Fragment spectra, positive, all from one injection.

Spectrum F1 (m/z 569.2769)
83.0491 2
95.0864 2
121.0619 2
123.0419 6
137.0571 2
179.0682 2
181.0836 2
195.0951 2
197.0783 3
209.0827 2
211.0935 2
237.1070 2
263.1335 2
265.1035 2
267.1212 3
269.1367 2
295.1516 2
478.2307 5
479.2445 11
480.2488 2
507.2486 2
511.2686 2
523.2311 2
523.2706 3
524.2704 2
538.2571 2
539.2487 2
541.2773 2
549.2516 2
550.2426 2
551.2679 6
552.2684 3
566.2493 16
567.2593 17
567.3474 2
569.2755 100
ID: Best ion formula, uncertain: C33H37N4O5+. This scan alone may not settle the call. Elutes at 426 s.
Fragment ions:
569.2755 = C33H37N4O5+ precursor
551.2679 = C33H35N4O4+ (loss of H2O)
541.2773 = C32H37N4O4+ (loss of CO)
523.2706 = C32H35N4O3+ (loss of CH2O2)
523.2311 = C31H31N4O4+ (loss of C2H6O)
511.2686 = C31H35N4O3+ (loss of C2H2O2)
479.2445 = C30H31N4O2+ (loss of C3H6O3)
478.2307 = C27H32N3O5+ (loss of C6H5N)
265.1035 = C21H13+
263.1335 = C9H19N4O5+
95.0864 = C7H11+
83.0491 = C5H7O+

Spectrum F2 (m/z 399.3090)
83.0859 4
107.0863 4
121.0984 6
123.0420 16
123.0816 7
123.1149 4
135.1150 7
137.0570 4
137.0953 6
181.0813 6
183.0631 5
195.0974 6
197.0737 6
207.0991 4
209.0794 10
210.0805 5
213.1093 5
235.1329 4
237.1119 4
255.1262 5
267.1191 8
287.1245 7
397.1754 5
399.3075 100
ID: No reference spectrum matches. Formula: undetermined. Fragments with one fitting formula: 123.0816 C8H11O+, 107.0863 C8H11+, 83.0859 C6H11+. Elutes at 454 s.

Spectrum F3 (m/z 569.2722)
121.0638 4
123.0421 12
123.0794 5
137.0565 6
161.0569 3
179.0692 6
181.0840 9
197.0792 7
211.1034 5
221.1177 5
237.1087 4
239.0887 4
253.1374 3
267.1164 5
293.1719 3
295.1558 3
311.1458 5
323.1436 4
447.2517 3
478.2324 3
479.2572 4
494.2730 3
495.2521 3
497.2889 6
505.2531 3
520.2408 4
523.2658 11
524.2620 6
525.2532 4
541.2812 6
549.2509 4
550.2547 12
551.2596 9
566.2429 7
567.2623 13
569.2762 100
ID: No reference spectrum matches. Formula: undetermined. Precursor loses H2O to 551.2596, CH2O2 to 523.2658. Elutes at 402 s.

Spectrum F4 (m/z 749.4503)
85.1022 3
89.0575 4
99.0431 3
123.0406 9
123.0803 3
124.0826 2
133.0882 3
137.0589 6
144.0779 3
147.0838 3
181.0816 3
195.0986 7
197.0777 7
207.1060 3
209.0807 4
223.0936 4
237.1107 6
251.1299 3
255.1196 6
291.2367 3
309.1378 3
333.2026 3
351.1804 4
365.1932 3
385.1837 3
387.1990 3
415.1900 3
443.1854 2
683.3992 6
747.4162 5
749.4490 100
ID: Best ion formula, uncertain: C34H69O17+. This scan alone may not settle the call. Elutes at 413 s.

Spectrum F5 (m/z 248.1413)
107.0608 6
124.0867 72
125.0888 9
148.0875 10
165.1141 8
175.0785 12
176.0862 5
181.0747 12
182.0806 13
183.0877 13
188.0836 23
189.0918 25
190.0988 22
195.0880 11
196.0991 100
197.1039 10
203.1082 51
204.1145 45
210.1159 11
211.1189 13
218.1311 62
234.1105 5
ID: Reads as calcium adduct ion (CaC9H24N2O3+). Elutes at 476 s.

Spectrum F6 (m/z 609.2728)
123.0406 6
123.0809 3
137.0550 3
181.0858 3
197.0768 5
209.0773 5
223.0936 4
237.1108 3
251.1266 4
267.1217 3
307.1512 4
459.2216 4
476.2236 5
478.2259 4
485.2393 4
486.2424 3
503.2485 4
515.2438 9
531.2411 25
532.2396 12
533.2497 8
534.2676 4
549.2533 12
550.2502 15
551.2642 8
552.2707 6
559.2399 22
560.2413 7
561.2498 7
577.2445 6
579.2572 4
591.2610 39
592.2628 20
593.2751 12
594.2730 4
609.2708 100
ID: Best ion formula, uncertain: C35H37N4O6+. Class: Tetrapyrroles and derivatives. Elutes at 479 s.
Fragment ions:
609.2708 = C35H37N4O6+ precursor
591.2610 = C35H35N4O5+ (loss of H2O)
579.2572 = C34H35N4O5+ (loss of CH2O)
577.2445 = C34H33N4O5+ (loss of CH4O)
561.2498 = C34H33N4O4+ (loss of CH4O2)
551.2642 = C33H35N4O4+ (loss of C2H2O2)
549.2533 = C33H33N4O4+ (loss of C2H4O2)
531.2411 = C33H31N4O3+ (loss of C2H6O3)
503.2485 = C32H31N4O2+
476.2236 = C32H30NO3+
123.0809 = C8H11O+

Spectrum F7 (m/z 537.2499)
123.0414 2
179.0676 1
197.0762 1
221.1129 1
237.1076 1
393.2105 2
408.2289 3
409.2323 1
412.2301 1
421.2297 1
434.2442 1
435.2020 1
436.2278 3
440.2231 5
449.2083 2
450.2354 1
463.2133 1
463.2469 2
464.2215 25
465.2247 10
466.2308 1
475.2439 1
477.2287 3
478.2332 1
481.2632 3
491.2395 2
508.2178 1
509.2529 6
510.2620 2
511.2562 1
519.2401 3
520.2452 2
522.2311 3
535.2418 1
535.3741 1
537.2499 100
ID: C32H33N4O4+; most likely C32H32N4O4 as [M+H]+. No structure assigned. Class: Tetrapyrroles and derivatives. Elutes at 447 s.
Fragment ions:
537.2499 = C32H33N4O4+ precursor
519.2401 = C32H31N4O3+ (loss of H2O)
509.2529 = C31H33N4O3+ (loss of CO)
481.2632 = C30H33N4O2+ (loss of C2O2)
477.2287 = C30H29N4O2+ (loss of C2H4O2)
464.2215 = C31H30NO3+ (loss of CH3N3O)
463.2133 = C29H27N4O2+ (loss of C3H6O2)
440.2231 = C29H30NO3+ (loss of C3H3N3O)
436.2278 = C30H30NO2+
412.2301 = C28H30NO2+
393.2105 = C26H25N4+
Structure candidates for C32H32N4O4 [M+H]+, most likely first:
0.10 C=Cc1c(C)c2cc3nc(cc4[nH]c(cc5nc(cc1[nH]2)C(C)=C5CC)c(C)c4C(=O)O)C(CCC(=O)O)=C3C
0.06 CCC1=C(C)C2=CC3=NC(=CC4=NC(=CC5=NC(=CC1=N2)C(C)=C5)C(C)=C4CCC(=O)O)C(CCC(=O)O)=C3C
0.84 other

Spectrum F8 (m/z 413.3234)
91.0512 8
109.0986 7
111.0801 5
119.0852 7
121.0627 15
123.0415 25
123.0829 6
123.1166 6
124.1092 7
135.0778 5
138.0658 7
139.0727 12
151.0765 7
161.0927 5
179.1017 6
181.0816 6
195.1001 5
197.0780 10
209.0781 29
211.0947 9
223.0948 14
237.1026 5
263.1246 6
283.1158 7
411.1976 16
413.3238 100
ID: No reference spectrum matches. Formula: undetermined. Fragments with one fitting formula: 123.1166 C9H15+, 119.0852 C9H11+. Elutes at 475 s.

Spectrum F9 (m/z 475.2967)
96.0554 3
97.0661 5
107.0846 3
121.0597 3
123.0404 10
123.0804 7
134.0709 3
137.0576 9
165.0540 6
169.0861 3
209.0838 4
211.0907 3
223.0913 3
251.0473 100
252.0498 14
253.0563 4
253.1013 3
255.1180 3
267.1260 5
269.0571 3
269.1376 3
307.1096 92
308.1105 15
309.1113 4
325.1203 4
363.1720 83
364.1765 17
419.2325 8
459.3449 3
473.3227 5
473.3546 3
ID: C28H44O4P+; most likely C28H43O4P as [M+H]+. No structure assigned. Elutes at 479 s.
Fragment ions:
419.2325 = C24H36O4P+ (loss of C4H8)
363.1720 = C20H28O4P+
307.1096 = C16H20O4P+
251.0473 = C12H12O4P+
123.0804 = C8H11O+
97.0661 = C6H9O+
Structure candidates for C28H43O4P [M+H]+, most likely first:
0.30 bis(2,4-ditert-butylphenyl) hydrogen phosphate, CC(C)(C)c1ccc(OP(=O)(O)Oc2ccc(C(C)(C)C)cc2C(C)(C)C)c(C(C)(C)C)c1
0.07 bis(2,6-ditert-butylphenyl) hydrogen phosphate, CC(C)(C)c1cccc(C(C)(C)C)c1OP(=O)(O)Oc1c(C(C)(C)C)cccc1C(C)(C)C
0.04 CC(C)(C)CC(C)(C)c1ccc(OP(=O)(O)Oc2ccc(C(C)(C)CC(C)(C)C)cc2)cc1
0.03 bis(3,5-ditert-butylphenyl) hydrogen phosphate, CC(C)(C)c1cc(OP(=O)(O)Oc2cc(C(C)(C)C)cc(C(C)(C)C)c2)cc(C(C)(C)C)c1
0.56 other

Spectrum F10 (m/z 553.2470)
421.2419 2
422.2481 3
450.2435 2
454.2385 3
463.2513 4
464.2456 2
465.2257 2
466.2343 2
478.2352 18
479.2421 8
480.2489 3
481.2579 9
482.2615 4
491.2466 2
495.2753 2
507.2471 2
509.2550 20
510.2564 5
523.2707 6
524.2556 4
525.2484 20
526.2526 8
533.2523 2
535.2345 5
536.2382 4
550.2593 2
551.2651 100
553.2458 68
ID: Best ion formula, uncertain: C32H33N4O5+. This scan alone may not settle the call. Elutes at 457 s.

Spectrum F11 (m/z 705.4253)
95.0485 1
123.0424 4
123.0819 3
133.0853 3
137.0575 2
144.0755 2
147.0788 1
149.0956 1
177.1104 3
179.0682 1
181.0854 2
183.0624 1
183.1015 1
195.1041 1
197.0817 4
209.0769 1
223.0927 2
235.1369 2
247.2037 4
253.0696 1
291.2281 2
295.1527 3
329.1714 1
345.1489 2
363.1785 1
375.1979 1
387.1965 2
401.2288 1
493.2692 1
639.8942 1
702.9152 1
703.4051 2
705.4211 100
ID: Best ion formula, uncertain: C32H65O16+. This scan alone may not settle the call. Elutes at 413 s.

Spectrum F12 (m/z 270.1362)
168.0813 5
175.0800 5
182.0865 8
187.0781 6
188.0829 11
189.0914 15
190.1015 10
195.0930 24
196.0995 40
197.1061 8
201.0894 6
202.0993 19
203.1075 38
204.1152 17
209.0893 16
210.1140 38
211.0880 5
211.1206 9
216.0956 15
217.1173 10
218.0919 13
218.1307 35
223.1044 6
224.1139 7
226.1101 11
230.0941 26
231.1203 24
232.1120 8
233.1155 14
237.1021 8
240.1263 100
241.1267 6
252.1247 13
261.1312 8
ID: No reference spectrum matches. Formula: undetermined. Precursor loses H2O to 252.1247, CH2O to 240.1263, C2H4O2 to 210.1140. Elutes at 470 s.

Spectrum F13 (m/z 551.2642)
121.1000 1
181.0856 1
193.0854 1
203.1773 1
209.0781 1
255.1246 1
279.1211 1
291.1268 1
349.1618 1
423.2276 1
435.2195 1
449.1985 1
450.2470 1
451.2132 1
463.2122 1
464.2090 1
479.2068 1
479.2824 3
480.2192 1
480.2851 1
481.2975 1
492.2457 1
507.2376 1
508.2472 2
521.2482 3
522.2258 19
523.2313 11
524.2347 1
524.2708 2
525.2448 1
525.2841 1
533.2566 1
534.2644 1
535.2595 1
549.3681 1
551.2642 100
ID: C33H35N4O4+; most likely C33H34N4O4 as [M+H]+. No structure assigned. Elutes at 419 s.
Fragment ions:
551.2642 = C33H35N4O4+ precursor
533.2566 = C33H33N4O3+ (loss of H2O)
523.2313 = C31H31N4O4+ (loss of C2H4)
507.2376 = C31H31N4O3+ (loss of C2H4O)
480.2192 = C31H30NO4+ (loss of C2H5N3)
479.2824 = C31H35N4O+ (loss of C2O3)
479.2068 = C29H27N4O3+ (loss of C4H8O)
463.2122 = C29H27N4O2+ (loss of C4H8O2)
451.2132 = C28H27N4O2+
449.1985 = C28H25N4O2+
435.2195 = C28H27N4O+
423.2276 = C25H31N2O4+
349.1618 = C26H21O+
121.1000 = C9H13+
Structure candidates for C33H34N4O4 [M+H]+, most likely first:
0.20 CCCC1=C(C)c2cc3nc(cc4[nH]c(cc5[nH]c6c(c1n2)C(=O)OC(=O)c6c5C)C(CC)C4C)C(C(C)=O)=C3C
0.05 CCC1=C(C)C2=NC1=CC1=NC3=C(C(=O)OC(=O)C3=C1C)C1=NC(=CC3=NC(=C2)C(CC)=C3C)C(C)C1CCCO (in silico)
0.75 other

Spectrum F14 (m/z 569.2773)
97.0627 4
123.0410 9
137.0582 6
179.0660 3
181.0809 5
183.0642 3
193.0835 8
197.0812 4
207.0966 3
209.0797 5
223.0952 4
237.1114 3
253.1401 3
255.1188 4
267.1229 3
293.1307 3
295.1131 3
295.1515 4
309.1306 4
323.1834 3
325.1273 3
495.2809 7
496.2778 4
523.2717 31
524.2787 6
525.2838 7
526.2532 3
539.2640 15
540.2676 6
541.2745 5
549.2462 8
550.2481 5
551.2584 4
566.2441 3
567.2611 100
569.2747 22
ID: Best ion formula, uncertain: C33H37N4O5+. Elutes at 466 s.

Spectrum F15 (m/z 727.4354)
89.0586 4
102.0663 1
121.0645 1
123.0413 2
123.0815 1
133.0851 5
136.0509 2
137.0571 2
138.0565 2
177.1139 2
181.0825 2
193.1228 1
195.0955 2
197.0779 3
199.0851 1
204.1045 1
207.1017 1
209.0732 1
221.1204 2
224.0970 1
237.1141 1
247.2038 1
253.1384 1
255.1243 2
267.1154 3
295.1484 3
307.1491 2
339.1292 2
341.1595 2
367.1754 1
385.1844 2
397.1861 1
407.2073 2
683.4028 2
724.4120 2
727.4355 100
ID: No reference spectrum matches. Formula: undetermined. Fragments with one fitting formula: 123.0815 C8H11O+, 89.0586 C4H9O2+. Often a marker: 89.0586 (polyethylene glycol unit); isomers are possible. Elutes at 413 s.

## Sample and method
Sample origin: Ceratotherium simum simum
Instrument: maXis
Preparation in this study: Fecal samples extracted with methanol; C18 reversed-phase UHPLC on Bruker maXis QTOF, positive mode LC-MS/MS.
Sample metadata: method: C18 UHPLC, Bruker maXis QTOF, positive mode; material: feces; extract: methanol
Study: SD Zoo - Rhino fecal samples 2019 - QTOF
